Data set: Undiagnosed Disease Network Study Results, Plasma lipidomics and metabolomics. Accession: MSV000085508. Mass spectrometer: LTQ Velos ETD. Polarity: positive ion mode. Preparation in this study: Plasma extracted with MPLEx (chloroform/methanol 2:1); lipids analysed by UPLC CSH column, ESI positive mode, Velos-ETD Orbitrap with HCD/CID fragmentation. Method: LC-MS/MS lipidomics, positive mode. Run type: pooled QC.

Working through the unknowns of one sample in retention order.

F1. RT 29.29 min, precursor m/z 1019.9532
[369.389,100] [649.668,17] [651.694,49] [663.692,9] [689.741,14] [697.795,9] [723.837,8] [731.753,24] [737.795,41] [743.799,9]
Ion formula probably C72H123O2+. This scan alone may not settle the call. Much of the strong signal is not assigned to this ion.

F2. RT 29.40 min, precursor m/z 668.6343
[226.229,4] [234.265,4] [283.264,100][C18H35O2+] [311.295,99][C20H39O2+] [343.333,4] [346.954,4] [370.809,4] [389.369,4] [409.656,4] [635.178,4]
Ion formula probably C45H82NO2+.

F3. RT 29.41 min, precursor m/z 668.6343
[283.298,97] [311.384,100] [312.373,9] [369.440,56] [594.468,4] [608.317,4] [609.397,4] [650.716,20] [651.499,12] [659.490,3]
Ion formula probably C45H82NO2+. This scan alone may not settle the call.

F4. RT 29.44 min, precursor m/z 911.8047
[605.552,19] [606.556,7] [607.567,10] [608.572,4] [627.534,20][C39H72NaO4+] [628.538,8] [629.549,9] [630.553,3] [655.566,3][C41H76NaO4+] [911.807,100][C57H108NaO6+ (precursor)]
Likely formula C57H108O6 ([M+Na]+, ion C57H108NaO6+). Class: Glycerolipids.

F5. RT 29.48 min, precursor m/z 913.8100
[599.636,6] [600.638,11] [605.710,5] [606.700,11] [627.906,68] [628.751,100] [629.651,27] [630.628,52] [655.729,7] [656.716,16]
Ion formula probably C57H108NaO6+. What was isolated is the M+2 isotope of that ion.

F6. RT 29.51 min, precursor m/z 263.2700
[104.992,6] [132.139,100][C7H18NO+] [146.155,2]
Ion formula probably C14H35N2O2+.

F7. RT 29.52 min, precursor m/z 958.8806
[575.549,8] [601.582,100][C40H75NO2+•] [603.545,10] [657.738,8] [659.693,85] [661.625,80] [685.640,13][C45H83NO3+•] [687.674,3] [923.904,8] [941.885,60]
The ion is C61H116NO6+. Class: Glycerolipids. This scan alone may not settle the call.

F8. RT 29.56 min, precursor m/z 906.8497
[577.557,11][C38H73O3+] [605.651,100] [606.385,2] [607.550,55] [633.631,13] [889.865,7]
Ion formula probably C57H112NO6+. This scan alone may not settle the call.

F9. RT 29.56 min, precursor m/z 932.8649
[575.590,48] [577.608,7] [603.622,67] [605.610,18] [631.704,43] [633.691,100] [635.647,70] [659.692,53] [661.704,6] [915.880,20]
Ion formula probably C59H114NO6+.

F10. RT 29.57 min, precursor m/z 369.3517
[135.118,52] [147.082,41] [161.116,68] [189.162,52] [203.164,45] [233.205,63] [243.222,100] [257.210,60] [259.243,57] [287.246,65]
Ion formula probably C27H45+. This scan alone may not settle the call. Much of the strong signal is not assigned to this ion.

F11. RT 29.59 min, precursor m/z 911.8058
[605.552,17] [606.556,5] [607.568,9] [608.572,3] [627.534,19][C39H72NaO4+] [628.538,5] [629.550,9] [630.554,3] [655.566,2][C41H76NaO4+] [911.806,100][C57H108NaO6+ (precursor)]
Likely formula C57H108O6 ([M+Na]+, ion C57H108NaO6+). Class: Glycerolipids.

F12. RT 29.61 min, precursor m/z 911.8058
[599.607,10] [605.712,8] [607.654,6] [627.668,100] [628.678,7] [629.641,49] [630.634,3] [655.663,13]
The ion is C57H108NaO6+. This scan alone may not settle the call.

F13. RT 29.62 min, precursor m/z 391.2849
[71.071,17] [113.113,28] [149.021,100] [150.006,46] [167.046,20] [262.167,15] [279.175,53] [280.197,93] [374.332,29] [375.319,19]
Ion formula probably C24H39O4+. Much of the strong signal is not assigned to this ion.

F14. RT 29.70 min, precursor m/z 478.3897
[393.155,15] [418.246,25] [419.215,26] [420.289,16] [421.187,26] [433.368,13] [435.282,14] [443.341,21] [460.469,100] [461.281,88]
Ion formula probably C29H52NO4+. This scan alone may not settle the call.

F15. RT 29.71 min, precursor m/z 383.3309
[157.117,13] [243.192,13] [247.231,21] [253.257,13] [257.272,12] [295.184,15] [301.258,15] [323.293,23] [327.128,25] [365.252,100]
Ion formula probably C27H43O+. This scan alone may not settle the call.
